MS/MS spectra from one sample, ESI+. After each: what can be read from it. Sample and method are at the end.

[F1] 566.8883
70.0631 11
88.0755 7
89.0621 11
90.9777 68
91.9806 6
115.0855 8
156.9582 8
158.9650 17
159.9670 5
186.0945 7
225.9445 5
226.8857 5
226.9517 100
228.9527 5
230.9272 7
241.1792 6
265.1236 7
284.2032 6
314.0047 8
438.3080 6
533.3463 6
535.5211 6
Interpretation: Likely inorganic or metal-containing ion. A better scan would help confirm this. Retention time: 1215 s.

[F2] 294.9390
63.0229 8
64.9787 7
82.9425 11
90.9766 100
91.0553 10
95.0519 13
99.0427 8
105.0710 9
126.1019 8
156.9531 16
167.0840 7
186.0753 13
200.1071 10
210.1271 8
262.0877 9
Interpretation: Likely salt cluster ion: C4O4F6Na3+. A better scan would help confirm this. Retention time: 1216 s.

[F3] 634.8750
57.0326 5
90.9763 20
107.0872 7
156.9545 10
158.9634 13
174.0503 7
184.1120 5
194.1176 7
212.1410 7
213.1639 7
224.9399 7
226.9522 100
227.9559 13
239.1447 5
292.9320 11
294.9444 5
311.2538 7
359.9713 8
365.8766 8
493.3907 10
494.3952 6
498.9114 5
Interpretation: Likely inorganic or metal-containing ion. A better scan would help confirm this. Retention time: 1216 s.

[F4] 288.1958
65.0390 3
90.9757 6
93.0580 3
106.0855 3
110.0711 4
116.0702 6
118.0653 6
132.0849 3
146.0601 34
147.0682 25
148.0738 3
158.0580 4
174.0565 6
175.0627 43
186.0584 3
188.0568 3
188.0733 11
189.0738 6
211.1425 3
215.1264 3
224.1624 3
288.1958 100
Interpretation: The ion is C18H26NO2+. A better scan would help confirm this. Retention time: 1216 s.

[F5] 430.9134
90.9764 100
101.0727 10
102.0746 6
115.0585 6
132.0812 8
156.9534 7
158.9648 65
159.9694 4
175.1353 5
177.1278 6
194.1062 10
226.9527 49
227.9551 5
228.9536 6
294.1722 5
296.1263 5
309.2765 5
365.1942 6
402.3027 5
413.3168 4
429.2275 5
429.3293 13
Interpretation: Likely inorganic or metal-containing ion. Retention time: 1216 s.

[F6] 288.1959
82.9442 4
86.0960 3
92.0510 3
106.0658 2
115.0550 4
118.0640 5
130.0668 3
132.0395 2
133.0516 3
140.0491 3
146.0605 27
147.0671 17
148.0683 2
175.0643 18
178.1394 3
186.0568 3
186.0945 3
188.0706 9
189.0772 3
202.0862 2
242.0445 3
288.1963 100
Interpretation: The ion is C18H26NO2+. A better scan would help confirm this. Retention time: 1217 s.

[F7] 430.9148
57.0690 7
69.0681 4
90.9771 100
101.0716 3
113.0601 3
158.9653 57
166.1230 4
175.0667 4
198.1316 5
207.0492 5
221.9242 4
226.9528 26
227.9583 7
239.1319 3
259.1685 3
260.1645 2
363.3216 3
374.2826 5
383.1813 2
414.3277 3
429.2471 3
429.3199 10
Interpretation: Likely salt cluster ion: C6H6O12Na7+. Retention time: 1217 s.

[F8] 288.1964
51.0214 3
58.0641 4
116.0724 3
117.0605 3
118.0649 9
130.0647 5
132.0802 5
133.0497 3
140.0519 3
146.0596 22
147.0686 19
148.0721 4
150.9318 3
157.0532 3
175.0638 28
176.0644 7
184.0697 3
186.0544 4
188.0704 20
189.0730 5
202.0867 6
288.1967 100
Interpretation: Best ion formula, uncertain: C18H26NO2+. A better scan would help confirm this. Retention time: 1217 s.

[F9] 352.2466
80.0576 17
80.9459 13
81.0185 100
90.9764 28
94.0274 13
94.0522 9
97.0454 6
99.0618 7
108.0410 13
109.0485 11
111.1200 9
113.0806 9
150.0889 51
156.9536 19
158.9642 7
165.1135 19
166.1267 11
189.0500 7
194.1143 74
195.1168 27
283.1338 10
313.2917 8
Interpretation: Best ion formula, uncertain: C18H35NNaO4+. Retention time: 1218 s.
Possible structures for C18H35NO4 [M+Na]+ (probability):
0.14 CCCCCCCCC1OOC(CCCCCCCC(N)=O)O1 (in silico)
0.86 something else

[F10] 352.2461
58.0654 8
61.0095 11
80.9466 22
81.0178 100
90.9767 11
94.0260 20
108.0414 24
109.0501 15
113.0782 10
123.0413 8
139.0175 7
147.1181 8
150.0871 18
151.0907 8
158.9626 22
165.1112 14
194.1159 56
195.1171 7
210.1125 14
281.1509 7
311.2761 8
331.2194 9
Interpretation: Ion C18H35NNaO4+, likely [M+Na]+ of C18H35NO4; structure open. A better scan would help confirm this. Retention time: 1219 s.
Possible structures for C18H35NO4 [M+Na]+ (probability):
0.11 CCCCCCCCC1OOC(CCCCCCCC(N)=O)O1 (in silico)
0.89 something else

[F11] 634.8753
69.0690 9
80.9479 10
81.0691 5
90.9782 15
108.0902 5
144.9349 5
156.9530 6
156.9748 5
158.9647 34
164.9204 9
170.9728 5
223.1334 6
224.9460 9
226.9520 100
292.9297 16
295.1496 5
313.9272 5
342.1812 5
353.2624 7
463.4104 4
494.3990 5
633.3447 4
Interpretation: Likely inorganic or metal-containing ion. A better scan would help confirm this. Retention time: 1219 s.

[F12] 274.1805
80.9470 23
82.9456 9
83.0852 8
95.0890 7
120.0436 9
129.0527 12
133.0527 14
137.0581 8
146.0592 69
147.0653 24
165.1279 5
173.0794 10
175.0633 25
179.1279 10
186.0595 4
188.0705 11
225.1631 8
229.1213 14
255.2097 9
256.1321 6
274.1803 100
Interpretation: Peaks explained: 188.0705 C11H10NO2+, 146.0592 C9H8NO+, 120.0436 C7H6NO+. Ion C17H24NO2+, likely [M+H]+ of C17H23NO2; structure open. Retention time: 1219 s.
Possible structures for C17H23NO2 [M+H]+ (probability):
0.12 4-hydroxy-3-octyl-1H-quinolin-2-one, CCCCCCCCc1c(O)c2ccccc2[nH]c1=O
0.10 3-hydroxy-2-octyl-1H-quinolin-4-one, CCCCCCCCc1nc2ccccc2c(O)c1O (in silico)
0.03 2-n-octyl-4-hydroxyquinoline N-oxide, CCCCCCCCc1cc(O)c2ccccc2[n+]1[O-]
0.75 something else

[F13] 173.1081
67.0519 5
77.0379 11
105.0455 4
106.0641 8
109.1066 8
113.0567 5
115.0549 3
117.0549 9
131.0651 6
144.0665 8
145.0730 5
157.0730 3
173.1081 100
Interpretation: Losses from the precursor: C5H8 to 105.0455. Best ion formula, uncertain: C11H13N2+. A better scan would help confirm this. Retention time: 1220 s.

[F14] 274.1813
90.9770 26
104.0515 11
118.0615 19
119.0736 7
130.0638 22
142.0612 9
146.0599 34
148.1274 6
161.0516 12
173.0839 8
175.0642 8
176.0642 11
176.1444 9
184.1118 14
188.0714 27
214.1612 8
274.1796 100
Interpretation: Losses from the precursor: C2H4O2 to 214.1612. Best ion formula, uncertain: C17H24NO2+. A better scan would help confirm this. Retention time: 1220 s.

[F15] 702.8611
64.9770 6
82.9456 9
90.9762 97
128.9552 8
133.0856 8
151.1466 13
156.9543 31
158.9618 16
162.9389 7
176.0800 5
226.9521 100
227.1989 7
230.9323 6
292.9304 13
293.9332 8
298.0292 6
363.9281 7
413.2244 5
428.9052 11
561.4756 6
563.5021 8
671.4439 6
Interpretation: Likely salt cluster ion: C7H14O21P2Na9+. A better scan would help confirm this. Retention time: 1221 s.

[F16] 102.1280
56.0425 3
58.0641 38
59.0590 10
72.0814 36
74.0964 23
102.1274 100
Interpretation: Losses from the precursor: C2H4 to 74.0964. Main product ions: 74.0964 C4H12N+, 72.0814 C4H10N+. Ion C6H16N+, likely [M+H]+ of C6H15N; structure open. Retention time: 1221 s.
Possible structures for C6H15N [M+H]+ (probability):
0.48 hexylamine, CCCCCCN
0.16 Triethylamine, CCN(CC)CC
0.05 2-hexanamine, CCCCC(C)N
0.31 something else

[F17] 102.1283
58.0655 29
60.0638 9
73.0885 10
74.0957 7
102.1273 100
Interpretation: Ion C6H16N+, likely [M+H]+ of C6H15N; structure open. Likely class: Organonitrogen compounds. Retention time: 1222 s.
Possible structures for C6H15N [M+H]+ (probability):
0.35 Triethylamine, CCN(CC)CC
0.05 hexylamine, CCCCCCN
0.04 [CH2-]C[N+](C)(C)CC
0.56 something else

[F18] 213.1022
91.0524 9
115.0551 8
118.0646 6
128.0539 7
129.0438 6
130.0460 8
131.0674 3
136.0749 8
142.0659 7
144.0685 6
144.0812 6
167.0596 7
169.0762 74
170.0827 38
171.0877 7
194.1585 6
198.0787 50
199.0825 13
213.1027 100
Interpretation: Tentatively Harmine, COc1ccc2c(c1)[nH]c1c(C)nccc12 or a related isomer (C13H12N2O, [M+H]+). A better scan would help confirm this. Retention time: 1224 s.
Possible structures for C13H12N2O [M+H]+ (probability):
0.39 Harmine, COc1ccc2c(c1)[nH]c1c(C)nccc12
0.14 6-Methoxyharman, COc1ccc2[nH]c3c(C)nccc3c2c1
0.04 7-methoxy-1-methyl-2H-pyrido[3,4-b]indole, COc1ccc2c3cc[nH]c(C)c-3nc2c1
0.43 something else

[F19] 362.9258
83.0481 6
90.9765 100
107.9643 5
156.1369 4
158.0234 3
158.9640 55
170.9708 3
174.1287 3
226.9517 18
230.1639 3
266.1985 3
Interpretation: Likely inorganic or metal-containing ion. Retention time: 1224 s.

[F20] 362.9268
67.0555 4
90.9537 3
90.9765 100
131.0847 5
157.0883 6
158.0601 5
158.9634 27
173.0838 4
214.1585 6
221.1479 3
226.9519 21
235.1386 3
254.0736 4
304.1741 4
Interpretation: Likely inorganic or metal-containing ion. Retention time: 1225 s.

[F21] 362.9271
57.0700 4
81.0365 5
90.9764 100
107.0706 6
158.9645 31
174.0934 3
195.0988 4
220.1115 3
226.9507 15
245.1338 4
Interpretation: Likely salt cluster ion: C5H5O10Na6+. Retention time: 1226 s.

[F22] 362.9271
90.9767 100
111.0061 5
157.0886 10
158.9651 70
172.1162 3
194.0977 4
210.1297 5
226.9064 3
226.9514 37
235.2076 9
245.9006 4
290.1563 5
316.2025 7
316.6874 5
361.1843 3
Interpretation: Likely salt cluster ion: C5H5O10Na6+. Retention time: 1226 s.

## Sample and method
Organism or sample type: Pseudomonas aeruginosa
Instrument: timsTOF Pro
Preparation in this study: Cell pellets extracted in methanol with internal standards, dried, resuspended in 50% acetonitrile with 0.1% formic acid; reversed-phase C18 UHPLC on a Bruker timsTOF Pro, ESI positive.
Sample metadata: time: grown to OD600 about 2; strain: isolate F2030; material: bacterial cell pellet; medium: LB medium; method: reversed-phase C18 LC-MS, ESI positive, timsTOF Pro; extract: methanol
Title: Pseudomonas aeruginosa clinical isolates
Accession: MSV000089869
